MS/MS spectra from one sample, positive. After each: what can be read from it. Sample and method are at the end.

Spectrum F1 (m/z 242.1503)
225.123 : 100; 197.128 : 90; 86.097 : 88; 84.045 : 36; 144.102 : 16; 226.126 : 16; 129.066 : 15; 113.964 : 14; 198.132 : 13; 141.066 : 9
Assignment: Losses from the precursor: NH3 to 225.123, CH3NO to 197.128. Fragments: 225.123 C11H17N2O3+, 197.128 C10H17N2O2+, 86.097 C5H12N+. [M+H]+ of C11H19N3O3; a weak lead is CC(C)CC1NC(=O)C(CCC(N)=O)NC1=O or something close to it. Likely class: Carboxylic acids and derivatives. Retention 1.3 min.
Possible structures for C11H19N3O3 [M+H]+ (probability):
  CC(C)CC1NC(=O)C(CCC(N)=O)NC1=O, p=0.62
  3-(5-butan-2-yl-3,6-dioxopiperazin-2-yl)propanamide, CCC(C)C1NC(=O)C(CCC(N)=O)NC1=O (in silico), p=0.03
  not listed, p=0.35

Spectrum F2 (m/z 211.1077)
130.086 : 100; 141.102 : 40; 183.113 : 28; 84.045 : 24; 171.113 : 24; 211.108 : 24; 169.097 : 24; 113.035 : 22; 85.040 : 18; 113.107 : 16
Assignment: Losses from the precursor: CO to 183.113, C2H2O to 169.097. Main product ions: 183.113 C9H15N2O2+, 141.102 C7H13N2O+, 130.086 C6H12NO2+, 84.045 C4H6NO+. Best ion formula, uncertain: C10H15N2O3+. Likely class: Carboxylic acids and derivatives. Retention 0.9 min.

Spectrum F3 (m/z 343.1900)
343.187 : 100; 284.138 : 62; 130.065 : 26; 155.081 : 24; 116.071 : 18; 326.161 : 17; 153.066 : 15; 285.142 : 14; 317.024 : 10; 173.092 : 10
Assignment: Low-mass fragments fit 155.081 C7H11N2O2+, 153.066 C7H9N2O2+, 130.065 C9H8N+, 116.071 C5H10NO2+. Commonly read as 130.065 (indole methylene), though other structures fit. Retention 1.1 min.

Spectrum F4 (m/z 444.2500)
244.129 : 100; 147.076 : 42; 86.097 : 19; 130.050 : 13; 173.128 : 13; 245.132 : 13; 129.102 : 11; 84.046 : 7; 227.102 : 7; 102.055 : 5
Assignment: Low-mass fragments fit 173.128 C8H17N2O2+, 147.076 C5H11N2O3+, 130.050 C5H8NO3+, 129.102 C6H13N2O+, 86.097 C5H12N+. Commonly read as 86.097 (leucine or isoleucine immonium), though other structures fit. Retention 1.3 min.

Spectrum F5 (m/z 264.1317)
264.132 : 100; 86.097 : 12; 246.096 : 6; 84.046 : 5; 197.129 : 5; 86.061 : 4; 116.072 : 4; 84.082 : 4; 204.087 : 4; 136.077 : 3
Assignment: The ion is C11H19N3NaO3+. This ion alone may not settle the call. Retention 1.2 min.

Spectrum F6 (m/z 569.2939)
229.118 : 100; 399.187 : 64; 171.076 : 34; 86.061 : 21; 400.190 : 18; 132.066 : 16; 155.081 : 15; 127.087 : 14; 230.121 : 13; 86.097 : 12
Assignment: Assigned ions: 399.187 C17H27N4O7+, 229.118 C10H17N2O4+, 171.076 C7H11N2O3+. C25H41N6O9+; most likely C25H40N6O9 as [M+H]+. No structure assigned. Retention 1.5 min.
Possible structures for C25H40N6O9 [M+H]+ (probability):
  CC(C)CC(NC(=O)CN)C(=O)N1CC(O)CC1C(=O)NCC(=O)N1CCCC1C(=O)N1CC(O)CC1C(=O)O (in silico), p=0.08
  CCC(C)C(NC(=O)CN)C(=O)N1CC(O)CC1C(=O)NCC(=O)N1CCCC1C(=O)N1CC(O)CC1C(=O)O (in silico), p=0.03
  not listed, p=0.89

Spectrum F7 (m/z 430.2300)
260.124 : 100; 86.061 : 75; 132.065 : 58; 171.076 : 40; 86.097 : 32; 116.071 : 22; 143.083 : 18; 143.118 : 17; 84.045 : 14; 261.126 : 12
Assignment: C18H32N5O7+; most likely C18H31N5O7 as [M+H]+. No structure assigned. Likely class: Carboxylic acids and derivatives. A better scan would help confirm this. Retention 1.4 min.

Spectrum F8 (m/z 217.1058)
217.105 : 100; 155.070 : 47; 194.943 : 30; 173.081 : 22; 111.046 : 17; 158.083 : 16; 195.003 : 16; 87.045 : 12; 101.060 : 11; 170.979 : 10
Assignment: Best ion formula, uncertain: C9H14N4NaO+. The call may need more than this one scan. Retention 1.1 min.

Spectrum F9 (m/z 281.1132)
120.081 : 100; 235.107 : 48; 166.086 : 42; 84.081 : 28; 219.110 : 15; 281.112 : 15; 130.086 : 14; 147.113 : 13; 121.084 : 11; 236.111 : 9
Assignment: Losses from the precursor: CH2O2 to 235.107. Peaks explained: 235.107 C12H15N2O3+, 120.081 C8H10N+. Likely Asp-Phe, NC(CC(=O)O)C(=O)NC(Cc1ccccc1)C(=O)O or a close isomer (C13H16N2O5, [M+H]+). Retention 1.2 min.
Possible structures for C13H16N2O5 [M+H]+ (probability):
  beta-aspartyl-phenylalanine, NC(CC(=O)NC(Cc1ccccc1)C(=O)O)C(=O)O, p=0.30
  Asp-Phe, NC(CC(=O)O)C(=O)NC(Cc1ccccc1)C(=O)O, p=0.15
  not listed, p=0.55

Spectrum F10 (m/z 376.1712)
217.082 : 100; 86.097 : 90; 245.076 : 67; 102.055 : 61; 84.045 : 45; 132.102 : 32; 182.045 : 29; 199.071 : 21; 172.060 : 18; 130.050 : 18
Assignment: Fragment formulas: 245.076 C9H13N2O6+, 217.082 C8H13N2O5+, 86.097 C5H12N+. [M+H]+ of C15H25N3O8; a weak lead is Asp-Glu-Leu, CC(C)CC(NC(=O)C(CCC(=O)O)NC(=O)C(N)CC(=O)O)C(=O)O or something close to it. Retention 1.2 min.
Possible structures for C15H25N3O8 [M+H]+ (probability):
  Asp-Glu-Ile, CCC(C)C(NC(=O)C(CCC(=O)O)NC(=O)C(N)CC(=O)O)C(=O)O, p=0.09
  Asp-Glu-Leu, CC(C)CC(NC(=O)C(CCC(=O)O)NC(=O)C(N)CC(=O)O)C(=O)O, p=0.08
  not listed, p=0.83

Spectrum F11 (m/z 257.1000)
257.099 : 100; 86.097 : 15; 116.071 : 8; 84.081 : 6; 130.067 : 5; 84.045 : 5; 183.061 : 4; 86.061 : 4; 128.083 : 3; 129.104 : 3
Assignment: Low-mass fragments fit 116.071 C5H10NO2+, 86.097 C5H12N+, 84.081 C5H10N+, 84.045 C4H6NO+. Commonly read as 86.097 (leucine or isoleucine immonium), 84.081 (lysine or pipecolate immonium), 84.045 (glutamate or glutamine fragment), though other structures fit. Retention 1.0 min.

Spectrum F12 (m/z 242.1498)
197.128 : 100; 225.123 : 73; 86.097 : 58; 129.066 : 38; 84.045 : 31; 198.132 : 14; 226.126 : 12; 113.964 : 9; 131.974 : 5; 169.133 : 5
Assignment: Losses from the precursor: NH3 to 225.123, CH3NO to 197.128. Fragment formulas: 225.123 C11H17N2O3+, 197.128 C10H17N2O2+. [M+H]+ of C11H19N3O3; a weak lead is CC(C)CC1NC(=O)C(CCC(N)=O)NC1=O or something close to it. Likely class: Carboxylic acids and derivatives. Retention 1.1 min.
Possible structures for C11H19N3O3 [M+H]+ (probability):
  CC(C)CC1NC(=O)C(CCC(N)=O)NC1=O, p=0.62
  3-(5-butan-2-yl-3,6-dioxopiperazin-2-yl)propanamide, CCC(C)C1NC(=O)C(CCC(N)=O)NC1=O (in silico), p=0.03
  not listed, p=0.35

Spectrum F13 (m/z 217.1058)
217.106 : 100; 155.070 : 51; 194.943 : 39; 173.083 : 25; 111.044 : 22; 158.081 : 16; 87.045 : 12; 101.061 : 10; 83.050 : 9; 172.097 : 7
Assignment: Best ion formula, uncertain: C9H14N4NaO+. The call may need more than this one scan. Retention 0.9 min.

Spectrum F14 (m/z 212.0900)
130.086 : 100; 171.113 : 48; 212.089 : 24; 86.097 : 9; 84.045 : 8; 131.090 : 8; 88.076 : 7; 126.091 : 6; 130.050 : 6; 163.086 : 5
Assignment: C8H15NNaO4+; most likely C8H15NO4 as [M+Na]+. No structure assigned. Likely class: Carboxylic acids and derivatives. A better scan would help confirm this. Retention 1.1 min.
Possible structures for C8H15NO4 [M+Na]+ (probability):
  CC(=O)OCCN(CCO)C(C)=O (in silico), p=0.16
  2-(2-acetyloxyethylamino)ethyl acetate, CC(=O)OCCNCCOC(C)=O, p=0.03
  not listed, p=0.81

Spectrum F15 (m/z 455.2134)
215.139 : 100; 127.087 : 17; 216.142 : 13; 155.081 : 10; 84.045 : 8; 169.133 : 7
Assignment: Assigned ions: 215.139 C10H19N2O3+, 127.087 C6H11N2O+. Best ion formula, uncertain: C20H31N4O8+. Retention 1.5 min.
Possible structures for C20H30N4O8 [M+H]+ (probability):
  CC(C)C(NC(=O)C1CCCN1C(=O)C(CCC(=O)O)NC(=O)C1CCC(=O)N1)C(=O)O (in silico), p=0.11
  not listed, p=0.89

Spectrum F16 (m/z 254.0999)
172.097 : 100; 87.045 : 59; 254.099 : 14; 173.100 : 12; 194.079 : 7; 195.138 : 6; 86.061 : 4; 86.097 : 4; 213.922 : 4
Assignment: Assigned ions: 194.079 C8H13NNaO3+, 172.097 C8H14NO3+, 87.045 C4H7O2+, 86.097 C5H12N+, 86.061 C4H8NO+. [M+Na]+ of C10H17NO5; best candidate, uncertain: 2-[acetyl(2-acetyloxyethyl)amino]ethyl acetate, CC(=O)OCCN(CCOC(C)=O)C(C)=O. Likely class: Carboxylic acids and derivatives. Retention 1.2 min.
Possible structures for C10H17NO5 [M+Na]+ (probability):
  2-[acetyl(2-acetyloxyethyl)amino]ethyl acetate, CC(=O)OCCN(CCOC(C)=O)C(C)=O, p=0.63
  not listed, p=0.37

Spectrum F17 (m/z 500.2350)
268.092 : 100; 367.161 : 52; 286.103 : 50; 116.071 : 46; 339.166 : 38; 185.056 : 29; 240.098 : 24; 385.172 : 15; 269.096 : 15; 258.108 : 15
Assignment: Low-mass fragments fit 116.071 C5H10NO2+. Retention 1.4 min.

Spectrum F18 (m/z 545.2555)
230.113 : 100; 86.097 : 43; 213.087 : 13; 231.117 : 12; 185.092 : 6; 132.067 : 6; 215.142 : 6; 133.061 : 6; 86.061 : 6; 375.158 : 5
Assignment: Low-mass fragments fit 86.097 C5H12N+, 86.061 C4H8NO+. Commonly read as 86.097 (leucine or isoleucine immonium), though other structures fit. Retention 1.1 min.

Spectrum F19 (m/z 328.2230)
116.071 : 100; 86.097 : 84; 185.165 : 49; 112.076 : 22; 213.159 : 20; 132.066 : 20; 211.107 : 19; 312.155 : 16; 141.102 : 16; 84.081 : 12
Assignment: Fragment formulas: 213.159 C11H21N2O2+, 185.165 C10H21N2O+, 132.066 C5H10NO3+, 116.071 C5H10NO2+, 112.076 C6H10NO+, 86.097 C5H12N+. C16H30N3O4+; most likely C16H29N3O4 as [M+H]+. No structure assigned. Likely class: Carboxylic acids and derivatives. Retention 1.5 min.
Possible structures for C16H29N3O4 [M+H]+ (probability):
  Val-Leu-Pro, CC(C)CC(NC(=O)C(N)C(C)C)C(=O)N1CCCC1C(=O)O, p=0.25
  Val-Ile-Pro, CCC(C)C(NC(=O)C(N)C(C)C)C(=O)N1CCCC1C(=O)O, p=0.10
  not listed, p=0.65

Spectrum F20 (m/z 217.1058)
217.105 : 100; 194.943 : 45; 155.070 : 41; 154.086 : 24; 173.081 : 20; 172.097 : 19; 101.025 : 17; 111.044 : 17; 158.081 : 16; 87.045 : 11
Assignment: Best ion formula, uncertain: C9H14N4NaO+. The call may need more than this one scan. Retention 1.3 min.

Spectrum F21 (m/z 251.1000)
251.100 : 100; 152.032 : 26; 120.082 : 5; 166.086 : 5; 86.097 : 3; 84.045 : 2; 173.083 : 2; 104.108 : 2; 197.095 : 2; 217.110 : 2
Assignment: [M+Na]+ of C10H16N2O4; a weak lead is Pyroglutamylvaline, CC(C)C(NC(=O)C1CCC(=O)N1)C(=O)O or something close to it. Likely class: Carboxylic acids and derivatives. This ion alone may not settle the call. Retention 1.0 min.

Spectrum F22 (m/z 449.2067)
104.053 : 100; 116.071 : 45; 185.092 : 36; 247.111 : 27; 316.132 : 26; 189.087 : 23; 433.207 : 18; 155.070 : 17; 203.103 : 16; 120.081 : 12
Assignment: Fragments: 247.111 C10H19N2O3S+, 185.092 C8H13N2O3+, 116.071 C5H10NO2+, 104.053 C4H10NS+. [M+H]+ of C18H32N4O7S; a weak lead is CSCCC(NC(=O)C(NC(=O)C(N)C(C)O)C(C)O)C(=O)N1CCCC1C(=O)O or something close to it. Retention 1.3 min.
Possible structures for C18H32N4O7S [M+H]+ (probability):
  CSCCC(NC(=O)C(NC(=O)C(N)C(C)O)C(C)O)C(=O)N1CCCC1C(=O)O, p=0.23
  CSCCC(N)C(=O)NC(C(=O)NC(C(=O)N1CCCC1C(=O)O)C(C)O)C(C)O (in silico), p=0.03
  not listed, p=0.74

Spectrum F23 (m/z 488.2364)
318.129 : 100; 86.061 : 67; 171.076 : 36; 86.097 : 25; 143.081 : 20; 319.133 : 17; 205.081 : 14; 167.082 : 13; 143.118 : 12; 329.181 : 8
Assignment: Assigned ions: 318.129 C12H20N3O7+, 205.081 C7H13N2O5+, 171.076 C7H11N2O3+, 143.081 C6H11N2O2+, 86.097 C5H12N+, 86.061 C4H8NO+. [M+H]+ of C20H33N5O9; a weak lead is CC(C)CC(NC(=O)CN)C(=O)N1CC(O)CC1C(=O)NCC(=O)NC(CCC(=O)O)C(=O)O or something close to it. Retention 1.0 min.
Possible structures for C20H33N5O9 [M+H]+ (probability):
  CC(C)CC(NC(=O)CN)C(=O)N1CC(O)CC1C(=O)NCC(=O)NC(CCC(=O)O)C(=O)O, p=0.41
  CCC(C)C(NC(=O)CN)C(=O)N1CC(O)CC1C(=O)NCC(=O)NC(CCC(=O)O)C(=O)O (in silico), p=0.04
  not listed, p=0.55

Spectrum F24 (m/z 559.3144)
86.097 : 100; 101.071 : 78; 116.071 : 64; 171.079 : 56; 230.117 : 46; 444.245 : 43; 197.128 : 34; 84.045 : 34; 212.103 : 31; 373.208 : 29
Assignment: Low-mass fragments fit 116.071 C5H10NO2+, 101.071 C4H9N2O+, 86.097 C5H12N+, 84.045 C4H6NO+. Commonly read as 86.097 (leucine or isoleucine immonium), 84.045 (glutamate or glutamine fragment), though other structures fit. Retention 1.0 min.

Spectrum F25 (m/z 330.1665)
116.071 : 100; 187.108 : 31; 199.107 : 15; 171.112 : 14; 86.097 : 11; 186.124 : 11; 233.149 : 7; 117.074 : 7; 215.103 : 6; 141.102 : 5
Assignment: Low-mass fragments fit 141.102 C7H13N2O+, 116.071 C5H10NO2+, 86.097 C5H12N+. Retention 1.0 min.

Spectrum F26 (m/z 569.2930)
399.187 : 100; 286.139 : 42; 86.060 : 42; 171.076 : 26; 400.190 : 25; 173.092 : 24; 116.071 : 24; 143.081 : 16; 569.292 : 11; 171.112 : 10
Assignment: Fragments: 399.187 C17H27N4O7+, 286.139 C12H20N3O5+, 171.076 C7H11N2O3+, 86.060 C4H8NO+. Best ion formula, uncertain: C25H41N6O9+. Likely class: Polypeptides. Retention 1.4 min.

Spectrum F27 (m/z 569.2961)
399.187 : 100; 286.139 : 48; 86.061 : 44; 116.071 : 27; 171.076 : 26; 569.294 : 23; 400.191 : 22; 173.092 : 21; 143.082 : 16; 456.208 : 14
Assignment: Fragment formulas: 399.187 C17H27N4O7+, 286.139 C12H20N3O5+, 116.071 C5H10NO2+, 86.061 C4H8NO+. Best ion formula, uncertain: C25H41N6O9+. Likely class: Polypeptides. Retention 1.2 min.

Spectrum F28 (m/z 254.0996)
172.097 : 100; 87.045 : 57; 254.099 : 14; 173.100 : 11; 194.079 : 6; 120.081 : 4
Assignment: Peaks explained: 194.079 C8H13NNaO3+, 172.097 C8H14NO3+, 87.045 C4H7O2+. [M+Na]+ of C10H17NO5; best candidate, uncertain: 2-[acetyl(2-acetyloxyethyl)amino]ethyl acetate, CC(=O)OCCN(CCOC(C)=O)C(C)=O. Retention 1.3 min.
Possible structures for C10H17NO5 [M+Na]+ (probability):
  2-[acetyl(2-acetyloxyethyl)amino]ethyl acetate, CC(=O)OCCN(CCOC(C)=O)C(C)=O, p=0.62
  not listed, p=0.38

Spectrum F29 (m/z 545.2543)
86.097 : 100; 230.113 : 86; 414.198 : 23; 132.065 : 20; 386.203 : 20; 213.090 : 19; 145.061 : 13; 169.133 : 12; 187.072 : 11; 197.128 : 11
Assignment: Low-mass fragments fit 169.133 C9H17N2O+, 145.061 C5H9N2O3+, 132.065 C5H10NO3+, 86.097 C5H12N+. Commonly read as 86.097 (leucine or isoleucine immonium), though other structures fit. Retention 1.2 min.

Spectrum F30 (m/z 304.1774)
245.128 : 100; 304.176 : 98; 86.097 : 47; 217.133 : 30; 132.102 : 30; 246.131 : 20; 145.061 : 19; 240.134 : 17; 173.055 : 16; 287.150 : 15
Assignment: Fragment formulas: 287.150 C15H19N4O2+, 245.128 C14H17N2O2+, 217.133 C13H17N2O+, 132.102 C6H14NO2+, 86.097 C5H12N+. Likely N=C(N)NCCCC1NC(=O)C(Cc2ccccc2)NC1=O or a close isomer (C15H21N5O2, [M+H]+). Likely class: Carboxylic acids and derivatives. Retention 0.9 min.
Possible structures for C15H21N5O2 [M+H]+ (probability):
  N=C(N)NCCCC1NC(=O)C(Cc2ccccc2)NC1=O, p=0.71
  not listed, p=0.29

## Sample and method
Organism: Rothia sp.
Mass spectrometer: Q-Exactive
Preparation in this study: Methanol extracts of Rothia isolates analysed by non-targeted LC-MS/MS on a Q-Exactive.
Study design: Non-targeted LC-MS/MS profiling of methanol extracts from two Rothia isolates, with an agar blank, to look at their metabolites including valinomycin. The design compares two isolates.
Extract: methanol
Strain: isolate 4
Data set: Rothia Isolates
Tags: Metabolic profile, Rothia, Valinomycin, non-targeted LC-MS/MS
